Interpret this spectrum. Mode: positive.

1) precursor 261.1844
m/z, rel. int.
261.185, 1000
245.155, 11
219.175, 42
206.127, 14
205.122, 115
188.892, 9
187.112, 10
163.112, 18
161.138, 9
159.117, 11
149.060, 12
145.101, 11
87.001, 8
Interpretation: Precursor loses C2H2O to 219.175, C4H8 to 205.122. C17H25O2+; most likely C17H24O2 as [M+H]+. No structure assigned. Observed at 0.0 min.
Structure candidates for C17H24O2 [M+H]+, most likely first: CC(=O)Oc1c2cc(C(C)(C)C)cc1CCCCC2: 0.05; 1-(7-butyl-4,4-dimethyl-2,3-dihydrochromen-6-yl)ethanone, CCCCc1cc2c(cc1C(C)=O)C(C)(C)CCO2: 0.03; 5-methyl-2,4-bis(3-methylbut-2-enyl)benzene-1,3-diol, CC(C)=CCc1c(C)cc(O)c(CC=C(C)C)c1O: 0.03; something else: 0.89

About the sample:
Instrument: Q Exactive
Sample: run type: blank
Dataset: ONR MouseStudy
Accession: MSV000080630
